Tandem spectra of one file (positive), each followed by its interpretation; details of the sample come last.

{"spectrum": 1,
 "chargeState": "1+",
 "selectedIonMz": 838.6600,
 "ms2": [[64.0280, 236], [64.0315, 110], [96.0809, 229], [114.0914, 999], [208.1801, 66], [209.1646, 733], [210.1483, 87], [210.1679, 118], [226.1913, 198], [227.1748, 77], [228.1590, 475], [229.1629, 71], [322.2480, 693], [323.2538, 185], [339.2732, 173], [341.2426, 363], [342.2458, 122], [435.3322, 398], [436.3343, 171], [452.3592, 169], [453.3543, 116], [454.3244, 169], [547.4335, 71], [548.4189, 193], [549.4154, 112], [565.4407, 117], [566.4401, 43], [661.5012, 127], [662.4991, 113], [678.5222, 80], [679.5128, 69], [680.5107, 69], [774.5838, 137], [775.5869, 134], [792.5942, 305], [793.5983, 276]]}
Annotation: Fragments with one fitting formula: 114.0914 C6H12NO+, 96.0809 C6H10N+. No confident formula. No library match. tR 146 s.

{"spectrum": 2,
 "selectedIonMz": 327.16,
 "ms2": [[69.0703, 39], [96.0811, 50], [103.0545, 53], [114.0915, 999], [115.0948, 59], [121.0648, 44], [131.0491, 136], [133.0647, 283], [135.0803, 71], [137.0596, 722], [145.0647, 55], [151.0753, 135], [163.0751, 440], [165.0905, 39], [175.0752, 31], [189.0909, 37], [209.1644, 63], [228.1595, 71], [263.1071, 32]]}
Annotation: Fragments with one fitting formula: 145.0647 C10H9O+, 135.0803 C9H11O+, 114.0915 C6H12NO+, 103.0545 C8H7+, 96.0811 C6H10N+. No confident formula. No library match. tR 159 s.

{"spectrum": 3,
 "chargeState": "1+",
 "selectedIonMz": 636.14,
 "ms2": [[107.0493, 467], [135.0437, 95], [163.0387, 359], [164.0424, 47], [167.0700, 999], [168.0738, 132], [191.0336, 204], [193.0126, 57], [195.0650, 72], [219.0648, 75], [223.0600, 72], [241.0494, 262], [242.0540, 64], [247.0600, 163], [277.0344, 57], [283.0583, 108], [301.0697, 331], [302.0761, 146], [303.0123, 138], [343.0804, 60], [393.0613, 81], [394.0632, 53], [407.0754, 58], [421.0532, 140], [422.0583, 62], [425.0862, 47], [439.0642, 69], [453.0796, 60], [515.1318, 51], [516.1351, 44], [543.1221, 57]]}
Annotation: Ion formula probably C32H27O14+. The selected precursor is its M+1 isotope peak. Estimated probability 0.67. tR 160 s.

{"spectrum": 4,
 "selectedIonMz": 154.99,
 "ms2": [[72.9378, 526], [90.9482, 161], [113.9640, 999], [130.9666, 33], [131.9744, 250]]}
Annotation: Likely inorganic or metal-containing ion. Estimated probability 0.80. tR 161 s.

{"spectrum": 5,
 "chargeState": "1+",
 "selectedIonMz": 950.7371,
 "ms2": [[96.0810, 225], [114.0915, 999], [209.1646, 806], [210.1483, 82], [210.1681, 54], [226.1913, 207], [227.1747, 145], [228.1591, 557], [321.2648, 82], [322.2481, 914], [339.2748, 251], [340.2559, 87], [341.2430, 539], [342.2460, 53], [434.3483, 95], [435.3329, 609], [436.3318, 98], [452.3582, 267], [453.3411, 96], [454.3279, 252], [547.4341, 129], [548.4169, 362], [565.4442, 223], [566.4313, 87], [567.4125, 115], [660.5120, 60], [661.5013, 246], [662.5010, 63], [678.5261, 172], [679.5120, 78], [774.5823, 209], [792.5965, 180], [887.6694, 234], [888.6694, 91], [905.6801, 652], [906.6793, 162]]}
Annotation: Fragments with one fitting formula: 114.0915 C6H12NO+, 96.0810 C6H10N+. No confident formula. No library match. tR 151 s.

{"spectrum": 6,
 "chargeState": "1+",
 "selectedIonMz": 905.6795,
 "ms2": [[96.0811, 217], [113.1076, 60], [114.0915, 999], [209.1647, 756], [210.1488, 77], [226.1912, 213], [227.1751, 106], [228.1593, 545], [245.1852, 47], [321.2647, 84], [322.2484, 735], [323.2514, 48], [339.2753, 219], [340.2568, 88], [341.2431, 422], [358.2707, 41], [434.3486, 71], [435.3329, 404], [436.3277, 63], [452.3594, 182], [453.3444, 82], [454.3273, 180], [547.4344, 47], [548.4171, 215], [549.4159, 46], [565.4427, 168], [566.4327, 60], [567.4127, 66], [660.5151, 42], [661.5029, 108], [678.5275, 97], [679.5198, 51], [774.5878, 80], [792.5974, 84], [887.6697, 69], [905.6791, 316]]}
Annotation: Fragments with one fitting formula: 114.0915 C6H12NO+, 113.1076 C6H13N2+, 96.0811 C6H10N+. No confident formula. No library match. tR 150 s.

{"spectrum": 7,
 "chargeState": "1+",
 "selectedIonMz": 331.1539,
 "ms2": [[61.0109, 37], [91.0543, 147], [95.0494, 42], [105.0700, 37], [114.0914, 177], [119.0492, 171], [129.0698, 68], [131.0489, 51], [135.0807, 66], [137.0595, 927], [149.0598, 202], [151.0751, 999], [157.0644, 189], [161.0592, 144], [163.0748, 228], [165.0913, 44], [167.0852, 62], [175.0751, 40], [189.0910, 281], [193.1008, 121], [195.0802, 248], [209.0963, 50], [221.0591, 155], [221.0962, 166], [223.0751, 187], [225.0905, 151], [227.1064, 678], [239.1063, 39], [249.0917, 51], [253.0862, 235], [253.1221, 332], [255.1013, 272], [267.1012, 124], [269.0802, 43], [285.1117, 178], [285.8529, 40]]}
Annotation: Fragments with one fitting formula: 135.0807 C9H11O+, 129.0698 C10H9+, 114.0914 C6H12NO+, 91.0543 C7H7+. No confident formula. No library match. tR 159 s.

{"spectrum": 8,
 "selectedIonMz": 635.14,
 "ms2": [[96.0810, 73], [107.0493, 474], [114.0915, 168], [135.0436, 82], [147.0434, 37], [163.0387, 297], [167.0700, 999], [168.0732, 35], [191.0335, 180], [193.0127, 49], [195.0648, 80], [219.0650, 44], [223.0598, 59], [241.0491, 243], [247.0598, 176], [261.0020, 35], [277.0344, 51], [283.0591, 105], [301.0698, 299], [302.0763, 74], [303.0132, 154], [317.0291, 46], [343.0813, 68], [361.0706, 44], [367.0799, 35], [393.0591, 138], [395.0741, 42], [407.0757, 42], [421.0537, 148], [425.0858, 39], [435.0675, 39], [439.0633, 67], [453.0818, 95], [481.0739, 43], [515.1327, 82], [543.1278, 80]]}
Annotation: Fragments with one fitting formula: 114.0915 C6H12NO+, 107.0493 C7H7O+, 96.0810 C6H10N+. No confident formula. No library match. tR 160 s.

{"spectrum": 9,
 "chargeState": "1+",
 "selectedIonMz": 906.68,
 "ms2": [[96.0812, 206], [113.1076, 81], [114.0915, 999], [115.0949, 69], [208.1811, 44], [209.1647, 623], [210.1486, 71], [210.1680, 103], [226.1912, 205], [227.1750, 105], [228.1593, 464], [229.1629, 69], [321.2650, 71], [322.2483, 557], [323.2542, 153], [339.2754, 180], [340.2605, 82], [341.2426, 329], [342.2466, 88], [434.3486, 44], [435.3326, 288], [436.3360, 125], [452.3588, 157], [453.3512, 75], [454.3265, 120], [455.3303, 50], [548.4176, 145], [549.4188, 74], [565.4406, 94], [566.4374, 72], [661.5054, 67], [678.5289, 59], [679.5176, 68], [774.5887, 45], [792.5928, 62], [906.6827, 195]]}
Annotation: Fragments with one fitting formula: 114.0915 C6H12NO+, 113.1076 C6H13N2+, 96.0812 C6H10N+. No confident formula. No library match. tR 150 s.

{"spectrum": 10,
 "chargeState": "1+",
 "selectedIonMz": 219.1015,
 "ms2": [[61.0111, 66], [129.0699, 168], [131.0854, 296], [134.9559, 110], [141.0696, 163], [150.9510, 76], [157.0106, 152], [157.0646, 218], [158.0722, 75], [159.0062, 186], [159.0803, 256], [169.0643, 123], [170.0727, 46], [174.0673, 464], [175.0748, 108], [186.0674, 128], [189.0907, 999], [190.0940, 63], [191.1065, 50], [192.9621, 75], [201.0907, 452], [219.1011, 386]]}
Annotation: Fragments with one fitting formula: 159.0803 C11H11O+, 141.0696 C11H9+, 131.0854 C10H11+, 129.0699 C10H9+. No confident formula. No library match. tR 153 s.

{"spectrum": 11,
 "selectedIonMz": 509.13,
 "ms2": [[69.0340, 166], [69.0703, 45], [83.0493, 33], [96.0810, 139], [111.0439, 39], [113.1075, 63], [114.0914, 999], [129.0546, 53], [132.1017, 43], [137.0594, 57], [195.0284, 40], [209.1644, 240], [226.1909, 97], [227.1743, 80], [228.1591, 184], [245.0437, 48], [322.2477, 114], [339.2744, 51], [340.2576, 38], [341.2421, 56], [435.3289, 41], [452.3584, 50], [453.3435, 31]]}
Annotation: Fragments with one fitting formula: 129.0546 C6H9O3+, 114.0914 C6H12NO+, 113.1075 C6H13N2+, 96.0810 C6H10N+, 69.0340 C4H5O+. No confident formula. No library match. tR 157 s.

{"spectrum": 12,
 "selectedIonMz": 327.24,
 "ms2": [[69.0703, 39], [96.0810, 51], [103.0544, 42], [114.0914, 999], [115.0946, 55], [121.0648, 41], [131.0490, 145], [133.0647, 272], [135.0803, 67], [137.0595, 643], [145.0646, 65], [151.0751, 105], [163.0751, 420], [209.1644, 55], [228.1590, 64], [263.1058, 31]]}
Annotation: Fragments with one fitting formula: 135.0803 C9H11O+, 133.0647 C9H9O+, 114.0914 C6H12NO+, 96.0810 C6H10N+. No confident formula. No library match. tR 160 s.

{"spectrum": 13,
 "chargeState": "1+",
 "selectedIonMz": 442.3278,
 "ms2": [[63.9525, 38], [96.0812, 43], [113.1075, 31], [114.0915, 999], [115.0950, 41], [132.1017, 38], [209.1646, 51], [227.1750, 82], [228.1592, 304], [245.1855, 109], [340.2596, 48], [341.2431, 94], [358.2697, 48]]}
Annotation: Fragments with one fitting formula: 114.0915 C6H12NO+. No confident formula. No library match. tR 161 s.

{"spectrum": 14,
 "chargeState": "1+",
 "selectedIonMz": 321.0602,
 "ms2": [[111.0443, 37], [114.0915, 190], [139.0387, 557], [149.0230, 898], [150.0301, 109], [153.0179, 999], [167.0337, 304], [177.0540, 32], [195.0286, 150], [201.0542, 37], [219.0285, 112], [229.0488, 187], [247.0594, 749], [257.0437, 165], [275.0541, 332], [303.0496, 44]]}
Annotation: Fragments with one fitting formula: 150.0301 C6H4N3O2+, 114.0915 C6H12NO+. No confident formula. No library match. tR 157 s.

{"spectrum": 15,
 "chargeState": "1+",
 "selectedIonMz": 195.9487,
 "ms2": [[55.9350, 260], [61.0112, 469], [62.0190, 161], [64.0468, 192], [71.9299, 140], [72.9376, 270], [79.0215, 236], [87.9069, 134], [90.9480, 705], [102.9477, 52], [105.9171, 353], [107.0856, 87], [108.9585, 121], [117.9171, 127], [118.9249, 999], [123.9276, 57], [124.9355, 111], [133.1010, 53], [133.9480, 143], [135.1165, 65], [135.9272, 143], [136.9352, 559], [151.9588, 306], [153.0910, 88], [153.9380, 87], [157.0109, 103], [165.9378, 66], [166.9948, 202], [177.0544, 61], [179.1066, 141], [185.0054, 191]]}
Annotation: Likely inorganic or metal-containing ion. Estimated probability 0.80. tR 158 s.

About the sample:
Species: Euphorbiaceae
MS platform: Q-Exactive Plus
Preparation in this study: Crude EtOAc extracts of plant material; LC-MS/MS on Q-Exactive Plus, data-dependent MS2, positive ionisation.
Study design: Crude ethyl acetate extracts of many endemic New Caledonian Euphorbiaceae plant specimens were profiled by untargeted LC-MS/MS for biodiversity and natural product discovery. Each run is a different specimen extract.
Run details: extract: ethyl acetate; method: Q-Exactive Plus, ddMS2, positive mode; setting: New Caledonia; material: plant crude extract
Title: New Caledonian Euphorbiaceae part2
